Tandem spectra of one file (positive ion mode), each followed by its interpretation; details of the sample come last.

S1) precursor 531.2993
66.0616: 4, 73.0286: 100 "C3H5O2+", 75.0620: 5, 79.9466: 5, 89.0598: 51 "C4H9O2+", 133.0859: 37,
228.9797: 5, 281.9841: 5, 504.8771: 5
Assignment: Ion formula probably C23H47O13+. Elutes at 0.3 min.
Chance of each structure for C23H46O13 [M+H]+: O=C(O)CCOCCOCCOCCOCCOCCOCCOCCOCCOCCOCCO, p=0.11 | O=COCCOCCOCCOCCOCCOCCOCCOCCOCCOCCOCCO (in silico), p=0.07 | COC(=O)COCCOCCOCCOCCOCCOCCOCCOCCOCCOCCO, p=0.06 | none of these, p=0.76

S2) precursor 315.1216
51.9334: 2, 80.9482: 2, 87.0439: 3, 89.0600: 3, 103.0395: 3, 105.0336: 17 "C7H5O+",
149.0597: 100 "C9H9O2+ (loss of C9H10O3)", 150.0638: 3, 235.9904: 2, 268.0962: 12, 268.8098: 2, 269.0985: 2,
286.1071: 3
Assignment: Likely Diethylene glycol dibenzoate, O=C(OCCOCCOC(=O)c1ccccc1)c1ccccc1 or a close isomer (C18H18O5, [M+H]+). Elutes at 0.4 min.
Chance of each structure for C18H18O5 [M+H]+: Diethylene glycol dibenzoate, O=C(OCCOCCOC(=O)c1ccccc1)c1ccccc1, p=0.41 | none of these, p=0.59

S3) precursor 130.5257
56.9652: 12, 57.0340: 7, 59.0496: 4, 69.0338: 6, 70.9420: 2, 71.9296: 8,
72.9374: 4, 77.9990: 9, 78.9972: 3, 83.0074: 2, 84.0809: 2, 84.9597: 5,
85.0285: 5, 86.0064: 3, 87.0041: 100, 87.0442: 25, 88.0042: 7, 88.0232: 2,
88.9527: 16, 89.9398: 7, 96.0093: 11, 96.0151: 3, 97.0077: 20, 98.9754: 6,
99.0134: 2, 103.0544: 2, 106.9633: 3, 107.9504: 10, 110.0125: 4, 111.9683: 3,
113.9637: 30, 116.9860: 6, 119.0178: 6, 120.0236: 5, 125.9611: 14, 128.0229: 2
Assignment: Formula: undetermined. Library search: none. Elutes at 0.9 min.

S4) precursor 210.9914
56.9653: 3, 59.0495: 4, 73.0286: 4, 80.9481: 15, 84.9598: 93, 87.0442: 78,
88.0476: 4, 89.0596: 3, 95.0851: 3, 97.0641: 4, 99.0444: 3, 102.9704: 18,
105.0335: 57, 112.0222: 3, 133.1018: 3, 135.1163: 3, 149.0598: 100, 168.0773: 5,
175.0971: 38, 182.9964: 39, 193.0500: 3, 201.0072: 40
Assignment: Precursor loses CO to 182.9964. Fragments with one fitting formula: 87.0442 C4H7O2+. Formula: undetermined. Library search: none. Elutes at 0.9 min.

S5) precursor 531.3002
55.9212: 6, 59.9349: 5, 73.0287: 100 "C3H5O2+", 89.0598: 49 "C4H9O2+", 133.0857: 13, 164.0194: 6,
185.0480: 7, 291.2397: 8, 371.0908: 8
Assignment: Ion formula probably C23H47O13+. Elutes at 1.3 min.
Chance of each structure for C23H46O13 [M+H]+: O=C(O)CCOCCOCCOCCOCCOCCOCCOCCOCCOCCOCCO, p=0.11 | O=COCCOCCOCCOCCOCCOCCOCCOCCOCCOCCOCCO (in silico), p=0.07 | COC(=O)COCCOCCOCCOCCOCCOCCOCCOCCOCCOCCO, p=0.06 | none of these, p=0.76

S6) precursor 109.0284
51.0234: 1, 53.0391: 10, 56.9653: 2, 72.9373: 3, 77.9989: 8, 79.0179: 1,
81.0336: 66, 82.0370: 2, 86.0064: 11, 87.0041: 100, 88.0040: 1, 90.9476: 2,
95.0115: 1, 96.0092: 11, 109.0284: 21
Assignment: Ion formula C6H5O2+; adduct and structure open. Much of the strong signal is not assigned to this ion. Elutes at 1.9 min.

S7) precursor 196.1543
72.9375: 3, 73.0287: 34 "C3H5O2+ (loss of C5H17NO2)", 80.9481: 2, 89.0597: 100 "C4H9O2+ (loss of C4H13NO2)", 90.0630: 9, 107.0703: 5 "C4H11O3+ (loss of C4H11NO)",
113.9638: 22, 119.9510: 1, 126.9718: 3, 131.9515: 3, 131.9743: 13, 133.0860: 20,
134.0897: 4, 136.0475: 3, 149.9617: 5, 151.0967: 7 "C6H15O4+ (loss of C2H7N)", 172.9776: 3, 179.0918: 2
Assignment: [M+NH4]+ of C8H18O4; a weak lead is 2-[2-(2-Ethoxyethoxy)ethoxy]ethanol, CCOCCOCCOCCO or something close to it. Elutes at 2.4 min.
Chance of each structure for C8H18O4 [M+NH4]+: 2-[2-(2-Ethoxyethoxy)ethoxy]ethanol, CCOCCOCCOCCO, p=0.50 | none of these, p=0.50

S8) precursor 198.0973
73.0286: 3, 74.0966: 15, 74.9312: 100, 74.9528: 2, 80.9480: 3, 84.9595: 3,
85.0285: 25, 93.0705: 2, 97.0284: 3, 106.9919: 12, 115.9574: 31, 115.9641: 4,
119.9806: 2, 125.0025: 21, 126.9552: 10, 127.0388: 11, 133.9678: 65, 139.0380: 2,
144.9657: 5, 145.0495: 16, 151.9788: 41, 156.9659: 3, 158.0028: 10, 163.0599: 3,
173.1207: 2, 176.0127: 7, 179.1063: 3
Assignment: Ion C6H16NO6+, likely [M+NH4]+ of C6H12O6; structure open. Much of the strong signal is not assigned to this ion. Elutes at 2.5 min.

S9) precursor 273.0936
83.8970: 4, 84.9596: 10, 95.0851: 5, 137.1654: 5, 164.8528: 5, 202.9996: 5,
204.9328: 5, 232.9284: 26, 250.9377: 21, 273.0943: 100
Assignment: Reads as inorganic or metal-containing ion. Elutes at 2.6 min.

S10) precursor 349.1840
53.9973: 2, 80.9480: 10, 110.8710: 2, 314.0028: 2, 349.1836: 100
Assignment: Ion formula probably C14H30NaO8+. This ion alone may not settle the call. Elutes at 2.7 min.

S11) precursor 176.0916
55.9348: 3, 56.0500: 1, 57.0338: 2, 59.0496: 6 "C3H7O+ (loss of C4H7NO3)", 69.0338: 4 "C4H5O+ (loss of C3H9NO3)", 73.0287: 6 "C3H5O2+ (loss of C4H9NO2)",
74.9312: 2, 76.9281: 8, 87.0441: 100 "C4H7O2+ (loss of C3H7NO2)", 88.0474: 10, 88.9686: 1, 89.0597: 5 "C4H9O2+ (loss of C3H5NO2)",
104.0705: 10 "C4H10NO2+ (loss of C3H4O2)", 106.9920: 2, 116.0015: 2, 118.0863: 6 "C5H12NO2+ (loss of C2H2O2)", 125.0026: 2, 125.9611: 1,
128.0704: 2, 128.9504: 8, 134.0123: 2, 134.0712: 1, 135.9264: 2, 135.9452: 4,
135.9648: 1, 139.0752: 1, 146.9615: 7, 148.0968: 24 "C6H14NO3+ (loss of CO)", 153.9368: 6, 153.9559: 4,
153.9764: 2, 158.0020: 1, 158.0812: 6 "C7H12NO3+ (loss of H2O)", 162.8720: 1, 170.9845: 1, 176.0919: 7 "C7H14NO4+ precursor"
Assignment: Ion formula probably C7H14NO4+. Elutes at 2.7 min.

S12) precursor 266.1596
59.0771: 1, 73.0287: 79 "C3H5O2+ (loss of C8H19NO4)", 80.9482: 9, 87.0441: 36 "C4H7O2+ (loss of C7H17NO4)", 89.0598: 100 "C4H9O2+ (loss of C7H15NO4)", 99.0440: 2,
133.0860: 42, 177.1122: 8, 184.8313: 4, 202.8416: 2, 220.8521: 3, 238.8632: 4,
239.1492: 10 "C10H23O6+ (loss of HCN)"
Assignment: Ion formula probably C11H24NO6+. Elutes at 2.9 min.

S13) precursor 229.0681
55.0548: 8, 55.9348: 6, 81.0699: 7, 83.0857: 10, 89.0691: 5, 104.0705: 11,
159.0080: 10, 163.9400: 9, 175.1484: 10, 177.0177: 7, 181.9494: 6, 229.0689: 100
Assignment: Ion formula probably C8H14NaO6+. Elutes at 3.4 min.

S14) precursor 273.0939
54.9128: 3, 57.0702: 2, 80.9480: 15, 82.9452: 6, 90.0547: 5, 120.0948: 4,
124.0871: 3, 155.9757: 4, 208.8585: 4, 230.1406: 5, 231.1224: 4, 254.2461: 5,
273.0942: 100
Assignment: Fragments with one fitting formula: 90.0547 C3H8NO2+, 57.0702 C4H9+. Formula: undetermined. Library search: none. Elutes at 4.3 min.

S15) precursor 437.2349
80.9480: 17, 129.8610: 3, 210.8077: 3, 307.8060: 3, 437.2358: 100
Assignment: Ion formula C18H38NaO10+; adduct and structure open. This ion alone may not settle the call. Elutes at 4.3 min.

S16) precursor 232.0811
60.0448: 13 "C2H6NO+ (loss of C7H8O5)", 63.8996: 11, 68.0496: 16 "C4H6N+ (loss of C5H8O6)", 80.9481: 94, 81.0336: 17 "C5H5O+ (loss of C4H9NO5)", 84.0447: 100 "C4H6NO+ (loss of C5H8O5)",
85.0285: 12 "C4H5O2+ (loss of C5H9NO4)", 96.0447: 34 "C5H6NO+ (loss of C4H8O5)", 98.0598: 16 "C5H8NO+ (loss of C4H6O5)", 110.0606: 12 "C6H8NO+ (loss of C3H6O5)", 111.0445: 15 "C6H7O2+ (loss of C3H7NO4)", 114.0546: 49 "C5H8NO2+ (loss of C4H6O4)",
126.0553: 81 "C6H8NO2+ (loss of C3H6O4)", 127.0391: 16 "C6H7O3+ (loss of C3H7NO3)", 149.0711: 23, 150.0551: 25 "C8H8NO2+ (loss of CH6O4)", 168.0662: 25 "C8H10NO3+ (loss of CH2O2 + H2O)", 190.0970: 53,
196.0594: 14, 214.0714: 17 "C9H12NO5+ (loss of H2O)", 232.0817: 60 "C9H14NO6+ precursor"
Assignment: Ion formula probably C9H14NO6+. The call may need more than this one scan. Elutes at 4.3 min.

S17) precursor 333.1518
58.0656: 4, 67.0846: 1, 80.9479: 13, 82.9452: 2, 91.0541: 14 "C7H7+", 99.8581: 2,
149.0598: 32 "C9H9O2+ (loss of C4H17NaO6)", 150.0628: 2, 240.2685: 10, 333.1514: 100 "C13H26NaO8+ precursor"
Assignment: Tentatively O=COCCOCCOCCOCCOCCOCCO (C13H26O8, [M+Na]+). Class: Carboxylic acids and derivatives. This ion alone may not settle the call. Elutes at 4.4 min.

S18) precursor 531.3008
55.8948: 3, 73.0287: 100 "C3H5O2+", 80.9483: 21, 87.0445: 14 "C4H7O2+", 89.0598: 59 "C4H9O2+", 133.0859: 34,
177.1126: 7, 195.8843: 4, 521.3052: 4
Assignment: Ion formula probably C23H47O13+. Elutes at 4.5 min.
Chance of each structure for C23H46O13 [M+H]+: O=C(O)CCOCCOCCOCCOCCOCCOCCOCCOCCOCCOCCO, p=0.11 | O=COCCOCCOCCOCCOCCOCCOCCOCCOCCOCCOCCO (in silico), p=0.07 | COC(=O)COCCOCCOCCOCCOCCOCCOCCOCCOCCOCCO, p=0.06 | none of these, p=0.76

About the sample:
MS platform: Q Exactive
Method: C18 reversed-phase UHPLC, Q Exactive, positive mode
Run type: blank
Data set: EMP 500 Metabolomics
Tags: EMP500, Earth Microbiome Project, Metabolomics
